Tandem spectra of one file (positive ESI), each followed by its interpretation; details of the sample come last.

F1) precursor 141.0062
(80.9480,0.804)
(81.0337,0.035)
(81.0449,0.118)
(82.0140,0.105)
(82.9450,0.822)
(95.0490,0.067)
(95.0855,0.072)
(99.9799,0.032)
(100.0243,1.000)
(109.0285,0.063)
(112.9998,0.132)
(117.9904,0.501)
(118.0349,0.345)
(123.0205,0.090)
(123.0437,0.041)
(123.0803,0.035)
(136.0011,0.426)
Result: Reads as magnesium adduct ion (MgC4H6N2Cl+). RT = 0.6 min

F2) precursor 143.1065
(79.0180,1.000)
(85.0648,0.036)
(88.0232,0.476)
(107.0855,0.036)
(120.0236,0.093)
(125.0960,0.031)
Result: Likely formula C8H14O2 ([M+H]+, ion C8H15O2+). Some main peaks are unassigned, so the spectrum may be mixed. RT = 2.4 min

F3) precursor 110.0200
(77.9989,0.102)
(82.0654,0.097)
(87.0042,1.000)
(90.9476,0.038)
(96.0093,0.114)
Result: Reads as magnesium adduct ion (MgC2H4N3O+). This scan alone may not settle the call. RT = 3.8 min

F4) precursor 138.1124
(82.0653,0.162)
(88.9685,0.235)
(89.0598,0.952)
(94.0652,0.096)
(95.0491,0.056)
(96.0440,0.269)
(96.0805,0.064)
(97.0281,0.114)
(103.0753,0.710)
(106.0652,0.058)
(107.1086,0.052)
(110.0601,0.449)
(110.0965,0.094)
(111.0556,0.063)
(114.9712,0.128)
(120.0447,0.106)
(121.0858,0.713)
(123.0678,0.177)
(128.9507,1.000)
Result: Likely formula C5H12O3 ([M+NH4]+, ion C5H16NO3+). RT = 1.2 min

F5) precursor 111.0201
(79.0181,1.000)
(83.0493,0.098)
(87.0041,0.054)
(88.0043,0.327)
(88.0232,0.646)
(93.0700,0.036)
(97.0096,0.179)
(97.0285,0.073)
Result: Unassigned. RT = 0.5 min

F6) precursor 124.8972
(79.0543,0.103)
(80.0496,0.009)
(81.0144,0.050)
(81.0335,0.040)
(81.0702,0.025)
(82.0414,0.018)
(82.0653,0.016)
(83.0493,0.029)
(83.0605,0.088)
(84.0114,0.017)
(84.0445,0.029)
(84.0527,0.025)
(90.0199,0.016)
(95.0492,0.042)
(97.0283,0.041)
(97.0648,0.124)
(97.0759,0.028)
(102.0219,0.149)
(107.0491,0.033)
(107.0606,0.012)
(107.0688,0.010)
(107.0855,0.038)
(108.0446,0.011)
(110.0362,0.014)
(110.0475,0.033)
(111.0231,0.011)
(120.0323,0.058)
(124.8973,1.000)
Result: No confident match or formula. RT = 0.7 min

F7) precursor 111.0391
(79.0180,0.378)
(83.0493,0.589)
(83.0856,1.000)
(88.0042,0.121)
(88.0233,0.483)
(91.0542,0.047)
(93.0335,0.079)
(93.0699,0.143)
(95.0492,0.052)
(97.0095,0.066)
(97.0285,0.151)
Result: Not annotated. RT = 3.6 min

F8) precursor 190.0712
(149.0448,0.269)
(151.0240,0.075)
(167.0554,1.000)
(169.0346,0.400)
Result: Reads as siloxane background ion. RT = 1.1 min

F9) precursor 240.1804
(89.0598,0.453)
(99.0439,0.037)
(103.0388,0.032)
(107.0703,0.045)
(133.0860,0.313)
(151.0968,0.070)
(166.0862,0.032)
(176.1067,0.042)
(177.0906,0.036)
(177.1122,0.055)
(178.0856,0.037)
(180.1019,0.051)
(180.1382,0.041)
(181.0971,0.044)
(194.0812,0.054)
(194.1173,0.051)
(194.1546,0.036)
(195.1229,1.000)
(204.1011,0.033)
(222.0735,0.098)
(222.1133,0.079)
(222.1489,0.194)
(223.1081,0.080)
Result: Likely formula C10H22O5 ([M+NH4]+, ion C10H26NO5+). Class: Organooxygen compounds. This scan alone may not settle the call. RT = 1.5 min.
Peak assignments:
  m/z 195.1229 C8H19O5+
  m/z 177.1122 C8H17O4+
  m/z 151.0968 C6H15O4+
  m/z 107.0703 C4H11O3+
  m/z 89.0598 C4H9O2+
Chance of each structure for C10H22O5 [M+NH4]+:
  3,6,9,12-Tetraoxatetradecan-1-ol, CCOCCOCCOCCOCCO 35%
  something else 65%

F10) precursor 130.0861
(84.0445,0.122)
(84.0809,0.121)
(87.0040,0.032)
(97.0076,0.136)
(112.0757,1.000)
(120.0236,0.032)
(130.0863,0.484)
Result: Likely formula C6H11NO2 ([M+H]+, ion C6H12NO2+). RT = 0.8 min.
Peak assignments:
  m/z 130.0863 C6H12NO2+ (precursor)
  m/z 112.0757 C6H10NO+
  m/z 84.0809 C5H10N+
  m/z 84.0445 C4H6NO+

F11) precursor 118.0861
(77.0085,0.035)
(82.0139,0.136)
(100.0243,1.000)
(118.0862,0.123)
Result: Tentative composition C5H12NO2+. Some main peaks are unassigned, so the spectrum may be mixed. RT = 0.6 min

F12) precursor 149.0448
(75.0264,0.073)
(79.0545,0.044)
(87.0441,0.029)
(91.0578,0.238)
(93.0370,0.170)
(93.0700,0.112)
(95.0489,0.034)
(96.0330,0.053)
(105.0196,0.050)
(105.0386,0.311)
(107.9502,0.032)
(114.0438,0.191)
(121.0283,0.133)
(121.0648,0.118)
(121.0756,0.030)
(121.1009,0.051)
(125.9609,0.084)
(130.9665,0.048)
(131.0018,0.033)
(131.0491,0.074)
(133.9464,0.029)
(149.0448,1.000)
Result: Low-mass fragments fit 95.0489 C6H7O+, 87.0441 C4H7O2+, 79.0545 C6H7+. RT = 1.1 min

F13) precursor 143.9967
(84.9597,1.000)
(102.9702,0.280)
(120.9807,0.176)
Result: Reads as calcium adduct ion (CaC4H5N2Na+). RT = 0.6 min

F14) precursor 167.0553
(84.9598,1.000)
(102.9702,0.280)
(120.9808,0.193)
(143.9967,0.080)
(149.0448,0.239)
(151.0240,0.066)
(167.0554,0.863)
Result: Losses from the precursor: H2O to 149.0448. Low-mass fragments fit 149.0448 C5H9O5+. RT = 1.1 min

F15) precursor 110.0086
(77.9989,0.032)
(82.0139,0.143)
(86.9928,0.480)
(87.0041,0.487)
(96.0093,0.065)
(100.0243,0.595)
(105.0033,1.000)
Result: Reads as magnesium adduct ion (MgC3H4NO2+). RT = 0.6 min

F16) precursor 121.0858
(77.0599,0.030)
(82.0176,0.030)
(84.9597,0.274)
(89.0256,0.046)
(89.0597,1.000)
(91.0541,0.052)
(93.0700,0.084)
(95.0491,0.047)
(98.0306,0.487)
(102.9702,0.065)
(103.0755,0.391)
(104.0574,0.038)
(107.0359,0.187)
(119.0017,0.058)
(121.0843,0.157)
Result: Likely formula C5H12O3 ([M+H]+, ion C5H13O3+). This spectrum alone may not be enough to confirm it. RT = 1.4 min.
Peak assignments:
  m/z 103.0755 C5H11O2+
  m/z 89.0597 C4H9O2+
Chance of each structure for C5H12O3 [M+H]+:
  2-(2-Methoxyethoxy)ethanol, COCCOCCO 48%
  something else 52%

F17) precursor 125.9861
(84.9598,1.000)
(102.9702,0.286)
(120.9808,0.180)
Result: Reads as calcium adduct ion (CaC3H4NO2+). RT = 0.5 min

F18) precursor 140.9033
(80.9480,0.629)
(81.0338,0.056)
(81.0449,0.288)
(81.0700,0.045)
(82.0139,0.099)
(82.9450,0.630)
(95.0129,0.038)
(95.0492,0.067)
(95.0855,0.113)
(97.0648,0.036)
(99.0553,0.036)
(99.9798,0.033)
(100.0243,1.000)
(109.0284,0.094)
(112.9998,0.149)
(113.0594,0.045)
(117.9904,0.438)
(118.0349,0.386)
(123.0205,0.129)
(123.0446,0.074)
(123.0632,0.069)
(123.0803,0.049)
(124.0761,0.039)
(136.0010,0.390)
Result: Unknown. RT = 0.7 min

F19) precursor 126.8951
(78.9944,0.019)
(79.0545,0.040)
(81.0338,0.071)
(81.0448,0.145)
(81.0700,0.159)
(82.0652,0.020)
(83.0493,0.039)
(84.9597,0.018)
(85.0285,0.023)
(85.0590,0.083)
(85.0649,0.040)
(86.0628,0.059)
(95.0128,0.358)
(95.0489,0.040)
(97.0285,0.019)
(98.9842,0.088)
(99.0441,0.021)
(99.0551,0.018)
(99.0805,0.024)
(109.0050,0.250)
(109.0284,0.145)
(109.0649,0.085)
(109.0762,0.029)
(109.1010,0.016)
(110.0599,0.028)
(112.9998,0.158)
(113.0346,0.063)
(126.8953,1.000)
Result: Unassigned. RT = 0.7 min

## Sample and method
Acquired on: Q Exactive
Method: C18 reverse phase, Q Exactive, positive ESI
Run type: pooled QC
Dataset: Lab ETNP 2017 and 2018
MassIVE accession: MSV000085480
